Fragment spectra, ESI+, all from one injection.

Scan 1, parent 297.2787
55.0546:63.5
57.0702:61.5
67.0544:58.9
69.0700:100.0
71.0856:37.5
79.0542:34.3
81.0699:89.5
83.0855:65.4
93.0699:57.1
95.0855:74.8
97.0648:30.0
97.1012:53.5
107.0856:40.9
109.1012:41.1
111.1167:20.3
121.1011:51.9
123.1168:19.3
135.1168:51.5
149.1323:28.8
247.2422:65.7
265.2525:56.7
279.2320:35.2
A weak lead: FA 18:1 methyl ester, C19H36O2, [M+H]+. Confidence 0.65. tR 6.6 min.
Assigned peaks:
  m/z 55.0546 C4H7+
  m/z 57.0702 C4H9+
  m/z 67.0544 C5H7+
  m/z 69.0700 C5H9+
  m/z 71.0856 C5H11+
  m/z 79.0542 C6H7+
  m/z 81.0699 C6H9+
  m/z 83.0855 C6H11+
  m/z 93.0699 C7H9+
  m/z 95.0855 C7H11+
  m/z 97.0648 C6H9O+
  m/z 97.1012 C7H13+
  m/z 107.0856 C8H11+
  m/z 109.1012 C8H13+
  m/z 111.1167 C8H15+
  m/z 121.1011 C9H13+
  m/z 123.1168 C9H15+
  m/z 135.1168 C10H15+
  m/z 149.1323 C11H17+
  m/z 247.2422 C18H31+
  m/z 265.2525 C18H33O+

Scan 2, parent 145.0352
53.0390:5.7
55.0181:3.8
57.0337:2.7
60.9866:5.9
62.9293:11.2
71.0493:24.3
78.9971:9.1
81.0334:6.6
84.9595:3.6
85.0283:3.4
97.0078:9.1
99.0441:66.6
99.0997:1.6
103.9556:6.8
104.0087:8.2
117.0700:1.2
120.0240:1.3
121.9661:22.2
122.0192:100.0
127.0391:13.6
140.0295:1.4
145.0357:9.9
Low-mass fragments fit 99.0441 C5H7O2+, 81.0334 C5H5O+, 71.0493 C4H7O+. tR 6.5 min.

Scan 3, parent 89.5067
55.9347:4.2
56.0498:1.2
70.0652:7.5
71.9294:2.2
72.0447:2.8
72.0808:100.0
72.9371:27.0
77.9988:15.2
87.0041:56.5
No confident match or formula. tR 6.6 min.

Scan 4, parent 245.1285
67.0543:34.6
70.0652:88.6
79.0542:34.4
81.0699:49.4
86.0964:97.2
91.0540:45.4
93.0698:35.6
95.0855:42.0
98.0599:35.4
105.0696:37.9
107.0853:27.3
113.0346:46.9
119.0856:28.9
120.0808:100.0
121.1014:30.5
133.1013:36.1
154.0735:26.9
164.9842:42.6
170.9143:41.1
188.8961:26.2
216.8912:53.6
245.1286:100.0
Tentative composition C14H17N2O2+. Confidence 0.75. tR 6.7 min.
Candidates, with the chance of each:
  Methohexital, C=CCC1(C(C)C#CCC)C(=O)NC(=O)N(C)C1=O as [M+H-H2O]+: 17%
  cyclo(L-Phe-D-Pro), O=C1NC(Cc2ccccc2)C(=O)N2CCCC12 as [M+H]+: 5%
  none of these: 78%
Assigned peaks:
  m/z 67.0543 C5H7+
  m/z 70.0652 C4H8N+
  m/z 79.0542 C6H7+
  m/z 81.0699 C6H9+
  m/z 86.0964 C5H12N+
  m/z 91.0540 C7H7+
  m/z 93.0698 C7H9+
  m/z 95.0855 C7H11+
  m/z 98.0599 C5H8NO+
  m/z 105.0696 C8H9+
  m/z 107.0853 C8H11+
  m/z 113.0346 C4H5N2O2+
  m/z 119.0856 C9H11+
  m/z 120.0808 C8H10N+
  m/z 121.1014 C9H13+
  m/z 133.1013 C10H13+
  m/z 154.0735 C7H10N2O2+•
  m/z 245.1286 C14H17N2O2+ precursor

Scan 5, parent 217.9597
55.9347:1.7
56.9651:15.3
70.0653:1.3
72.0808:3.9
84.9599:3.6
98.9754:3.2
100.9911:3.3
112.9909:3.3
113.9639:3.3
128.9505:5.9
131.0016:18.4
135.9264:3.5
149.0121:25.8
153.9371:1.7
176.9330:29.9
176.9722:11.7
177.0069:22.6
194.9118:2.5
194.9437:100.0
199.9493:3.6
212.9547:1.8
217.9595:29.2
Probably not a sample metabolite as such: iron adduct ion, FeC2H7N2O5Na+. Confidence 0.90. tR 6.6 min.

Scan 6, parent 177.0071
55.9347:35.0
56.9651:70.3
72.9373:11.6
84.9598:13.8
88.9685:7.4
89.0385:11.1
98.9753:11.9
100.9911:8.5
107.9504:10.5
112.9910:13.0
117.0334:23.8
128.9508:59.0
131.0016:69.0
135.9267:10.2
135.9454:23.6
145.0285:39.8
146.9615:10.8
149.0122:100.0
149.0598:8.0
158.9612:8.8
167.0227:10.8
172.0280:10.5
Reads as inorganic or metal-containing ion. Confidence 0.80. tR 6.6 min.

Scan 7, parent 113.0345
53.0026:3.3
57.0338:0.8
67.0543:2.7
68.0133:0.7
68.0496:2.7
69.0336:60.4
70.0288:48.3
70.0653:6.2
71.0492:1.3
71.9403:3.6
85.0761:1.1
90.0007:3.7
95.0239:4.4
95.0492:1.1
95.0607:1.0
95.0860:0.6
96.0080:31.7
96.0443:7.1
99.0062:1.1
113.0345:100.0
Ion formula C4H5N2O2+; adduct and structure open. Confidence 1.00. tR 6.6 min.
Assigned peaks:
  m/z 53.0026 C3HO+
  m/z 70.0288 C3H4NO+
  m/z 95.0239 C4H3N2O+
  m/z 96.0080 C4H2NO2+
  m/z 113.0345 C4H5N2O2+ precursor

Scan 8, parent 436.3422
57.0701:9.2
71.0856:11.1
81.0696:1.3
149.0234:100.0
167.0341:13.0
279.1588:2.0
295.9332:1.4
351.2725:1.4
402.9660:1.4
Likely formula C26H42O4 ([M+NH4]+, ion C26H46NO4+). Likely class: Benzene and substituted derivatives. Confidence 0.93. tR 6.6 min.
Candidates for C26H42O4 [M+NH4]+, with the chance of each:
  Dinonyl phthalate, CCCCCCCCCOC(=O)c1ccccc1C(=O)OCCCCCCCCC: 11%
  Octyl decyl phthalate, CCCCCCCCCCOC(=O)c1ccccc1C(=O)OCCCCCCCC: 5%
  1-O-heptyl 2-O-undecyl benzene-1,2-dicarboxylate, CCCCCCCCCCCOC(=O)c1ccccc1C(=O)OCCCCCCC: 4%
  bis(2-ethylheptyl) benzene-1,2-dicarboxylate, CCCCCC(CC)COC(=O)c1ccccc1C(=O)OCC(CC)CCCCC: 3%
  none of these: 77%
Assigned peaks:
  m/z 57.0701 C4H9+
  m/z 71.0856 C5H11+
  m/z 149.0234 C8H5O3+
  m/z 167.0341 C8H7O4+

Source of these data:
Organism: Mus musculus
Mass spectrometer: Q Exactive
Sample: treatment: Trypanosoma cruzi infection; method: reverse phase C8, positive ESI, Q Exactive Plus, ddMS2; material: colon contents; time: 89 days post infection
Study: Mice GIMap Large-Intestine Positive
